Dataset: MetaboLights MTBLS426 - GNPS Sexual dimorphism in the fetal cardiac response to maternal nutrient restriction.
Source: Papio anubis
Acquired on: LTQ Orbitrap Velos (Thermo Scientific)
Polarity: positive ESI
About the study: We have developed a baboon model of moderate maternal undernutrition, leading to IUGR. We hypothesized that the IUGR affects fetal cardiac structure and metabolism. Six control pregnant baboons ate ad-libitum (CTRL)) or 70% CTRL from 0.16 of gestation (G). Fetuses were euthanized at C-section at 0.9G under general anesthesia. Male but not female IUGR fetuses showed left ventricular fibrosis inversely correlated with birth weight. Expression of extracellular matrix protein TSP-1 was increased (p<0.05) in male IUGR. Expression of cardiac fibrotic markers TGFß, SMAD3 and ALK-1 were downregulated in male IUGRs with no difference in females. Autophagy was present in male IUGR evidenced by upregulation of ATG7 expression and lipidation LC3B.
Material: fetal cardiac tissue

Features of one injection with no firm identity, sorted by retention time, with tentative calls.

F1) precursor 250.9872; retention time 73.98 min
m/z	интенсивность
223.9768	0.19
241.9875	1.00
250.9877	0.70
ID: Likely inorganic or metal-containing ion. Confidence 0.80.

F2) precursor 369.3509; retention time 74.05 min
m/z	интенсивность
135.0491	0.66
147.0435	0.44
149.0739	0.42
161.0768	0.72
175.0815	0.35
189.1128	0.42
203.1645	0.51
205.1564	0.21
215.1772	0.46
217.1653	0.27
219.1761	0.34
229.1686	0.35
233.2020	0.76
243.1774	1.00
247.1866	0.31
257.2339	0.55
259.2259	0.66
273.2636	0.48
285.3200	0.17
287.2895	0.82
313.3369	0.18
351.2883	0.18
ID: Ion formula C27H45+; adduct and structure open. A better scan would help confirm this. Much of the strong signal is not assigned to this ion.

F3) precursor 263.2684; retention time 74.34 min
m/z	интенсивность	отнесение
132.1382	1.00	C7H18NO+ loss of C7H17NO
220.9749	0.04
222.9766	0.19
245.2262	0.05
ID: Tentative composition C14H35N2O2+. Confidence 0.81.

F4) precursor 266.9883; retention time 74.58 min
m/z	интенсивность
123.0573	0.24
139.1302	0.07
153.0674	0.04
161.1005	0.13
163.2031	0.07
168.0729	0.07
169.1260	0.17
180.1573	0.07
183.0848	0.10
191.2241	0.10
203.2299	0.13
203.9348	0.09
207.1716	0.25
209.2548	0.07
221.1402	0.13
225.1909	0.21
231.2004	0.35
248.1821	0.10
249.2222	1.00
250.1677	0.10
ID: Likely inorganic or metal-containing ion. A better scan would help confirm this. Confidence 0.78.

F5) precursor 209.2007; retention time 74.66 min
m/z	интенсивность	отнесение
100.1118	0.04	C6H14N+ loss of C7H11N
139.1230	0.01	C8H15N2+ loss of C5H10
153.1385	0.01	C9H17N2+ loss of C4H8
182.1904	0.03	C12H24N+ loss of HCN
209.2009	1.00	C13H25N2+ precursor
ID: C13H25N2+; most likely C13H24N2 as [M+H]+. No structure assigned. Confidence 0.82.

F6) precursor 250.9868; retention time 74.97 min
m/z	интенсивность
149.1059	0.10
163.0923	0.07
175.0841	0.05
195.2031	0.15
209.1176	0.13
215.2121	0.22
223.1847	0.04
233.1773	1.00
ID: Likely inorganic or metal-containing ion. A better scan would help confirm this. Confidence 0.78.

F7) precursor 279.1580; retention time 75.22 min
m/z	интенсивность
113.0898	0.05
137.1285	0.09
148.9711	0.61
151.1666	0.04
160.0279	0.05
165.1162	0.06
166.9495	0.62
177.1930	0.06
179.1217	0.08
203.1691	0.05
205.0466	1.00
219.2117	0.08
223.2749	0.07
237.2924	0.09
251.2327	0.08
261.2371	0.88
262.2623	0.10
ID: Ion formula C16H23O4+; adduct and structure open. A better scan would help confirm this. Much of the strong signal is not assigned to this ion.

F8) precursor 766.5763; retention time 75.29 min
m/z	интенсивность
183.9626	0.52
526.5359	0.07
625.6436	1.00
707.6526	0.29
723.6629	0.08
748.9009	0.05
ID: Tentative composition C44H81NO7P+. A better scan would help confirm this. Much of the strong signal is not assigned to this ion.

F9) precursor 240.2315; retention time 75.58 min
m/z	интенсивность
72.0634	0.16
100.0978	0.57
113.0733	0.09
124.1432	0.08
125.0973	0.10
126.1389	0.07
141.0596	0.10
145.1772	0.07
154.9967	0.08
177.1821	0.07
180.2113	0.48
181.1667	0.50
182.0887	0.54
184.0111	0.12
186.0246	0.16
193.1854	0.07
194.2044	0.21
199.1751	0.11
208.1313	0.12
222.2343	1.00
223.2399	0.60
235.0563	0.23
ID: Tentative composition C15H30NO+. Much of the strong signal is not assigned to this ion.

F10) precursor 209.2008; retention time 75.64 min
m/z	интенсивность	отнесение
100.1118	0.04	C6H14N+ loss of C7H11N
139.1229	0.01	C8H15N2+ loss of C5H10
153.1385	0.01	C9H17N2+ loss of C4H8
182.1903	0.03	C12H24N+ loss of HCN
209.2009	1.00	C13H25N2+ precursor
ID: C13H25N2+; most likely C13H24N2 as [M+H]+. No structure assigned. Confidence 0.82.

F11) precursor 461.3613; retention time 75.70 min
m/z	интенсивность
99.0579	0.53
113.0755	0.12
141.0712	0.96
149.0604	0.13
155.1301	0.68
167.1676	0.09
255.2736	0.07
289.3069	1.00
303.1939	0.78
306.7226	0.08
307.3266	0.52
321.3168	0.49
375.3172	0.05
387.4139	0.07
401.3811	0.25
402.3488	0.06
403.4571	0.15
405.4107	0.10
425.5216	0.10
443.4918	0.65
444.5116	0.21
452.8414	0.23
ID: Tentative composition C29H49O4+. Much of the strong signal is not assigned to this ion.

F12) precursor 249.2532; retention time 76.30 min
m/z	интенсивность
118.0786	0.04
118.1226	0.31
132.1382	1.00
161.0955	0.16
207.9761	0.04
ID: Small ions: 132.1382 C7H18NO+, 118.1226 C6H16NO+.

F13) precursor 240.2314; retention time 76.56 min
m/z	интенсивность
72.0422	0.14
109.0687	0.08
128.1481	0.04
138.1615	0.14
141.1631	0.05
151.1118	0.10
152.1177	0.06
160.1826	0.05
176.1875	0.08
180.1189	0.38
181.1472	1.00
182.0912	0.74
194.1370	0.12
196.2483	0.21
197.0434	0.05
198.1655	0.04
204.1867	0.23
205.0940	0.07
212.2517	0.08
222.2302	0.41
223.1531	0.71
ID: Small ions: 141.1631 C10H21+.

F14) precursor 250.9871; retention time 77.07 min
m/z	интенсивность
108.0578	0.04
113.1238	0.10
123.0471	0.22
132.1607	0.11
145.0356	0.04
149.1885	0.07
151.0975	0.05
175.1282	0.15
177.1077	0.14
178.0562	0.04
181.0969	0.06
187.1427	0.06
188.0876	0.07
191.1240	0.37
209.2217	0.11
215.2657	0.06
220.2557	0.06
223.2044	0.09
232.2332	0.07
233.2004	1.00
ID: Likely inorganic or metal-containing ion. A better scan would help confirm this. Confidence 0.78.

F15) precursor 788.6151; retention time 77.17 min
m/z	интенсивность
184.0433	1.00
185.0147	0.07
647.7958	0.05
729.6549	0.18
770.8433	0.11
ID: Tentative composition C44H87NO8P+. Confidence 0.71.

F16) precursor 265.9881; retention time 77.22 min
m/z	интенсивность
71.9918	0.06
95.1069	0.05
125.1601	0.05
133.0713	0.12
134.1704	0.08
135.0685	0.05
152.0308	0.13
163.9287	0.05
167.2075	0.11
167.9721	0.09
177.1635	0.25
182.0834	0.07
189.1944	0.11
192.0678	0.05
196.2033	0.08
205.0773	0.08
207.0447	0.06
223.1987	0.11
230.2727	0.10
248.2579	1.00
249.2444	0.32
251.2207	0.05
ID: Likely inorganic or metal-containing ion. A better scan would help confirm this. Confidence 0.78.

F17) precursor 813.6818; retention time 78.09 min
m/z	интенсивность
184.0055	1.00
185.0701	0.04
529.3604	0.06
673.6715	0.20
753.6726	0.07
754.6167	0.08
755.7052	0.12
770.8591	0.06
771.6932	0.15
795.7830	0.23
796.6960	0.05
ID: Tentative composition C47H94N2O6P+.

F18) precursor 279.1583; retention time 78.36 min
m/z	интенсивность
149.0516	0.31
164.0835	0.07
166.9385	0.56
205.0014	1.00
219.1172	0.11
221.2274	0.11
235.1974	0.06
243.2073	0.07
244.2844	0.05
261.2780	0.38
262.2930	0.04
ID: Ion formula C16H23O4+; adduct and structure open. A better scan would help confirm this. Much of the strong signal is not assigned to this ion.

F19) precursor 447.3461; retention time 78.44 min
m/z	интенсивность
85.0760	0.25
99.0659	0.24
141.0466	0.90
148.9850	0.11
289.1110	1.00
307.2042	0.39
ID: Small ions: 99.0659 C3H7N4+, 85.0760 C4H9N2+.

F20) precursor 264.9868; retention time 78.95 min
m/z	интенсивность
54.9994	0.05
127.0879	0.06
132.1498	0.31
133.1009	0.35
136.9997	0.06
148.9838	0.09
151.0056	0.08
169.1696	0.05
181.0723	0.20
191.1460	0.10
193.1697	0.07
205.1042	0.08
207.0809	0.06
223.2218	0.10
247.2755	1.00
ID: Not annotated.

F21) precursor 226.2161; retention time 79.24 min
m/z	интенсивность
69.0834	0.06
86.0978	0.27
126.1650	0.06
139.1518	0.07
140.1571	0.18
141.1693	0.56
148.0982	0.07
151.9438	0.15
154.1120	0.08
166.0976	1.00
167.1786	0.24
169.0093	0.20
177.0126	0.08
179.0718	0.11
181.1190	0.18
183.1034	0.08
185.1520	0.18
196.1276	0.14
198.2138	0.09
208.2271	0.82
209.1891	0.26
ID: Tentative composition C14H28NO+. Much of the strong signal is not assigned to this ion.

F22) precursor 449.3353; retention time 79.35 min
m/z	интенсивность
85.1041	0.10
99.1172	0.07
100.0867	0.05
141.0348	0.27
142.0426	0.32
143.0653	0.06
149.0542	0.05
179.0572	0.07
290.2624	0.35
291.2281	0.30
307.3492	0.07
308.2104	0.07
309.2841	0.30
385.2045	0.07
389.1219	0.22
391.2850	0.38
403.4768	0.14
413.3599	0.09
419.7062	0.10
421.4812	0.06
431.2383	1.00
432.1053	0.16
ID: Small ions: 100.0867 C4H10N3+, 99.1172 C7H15+.
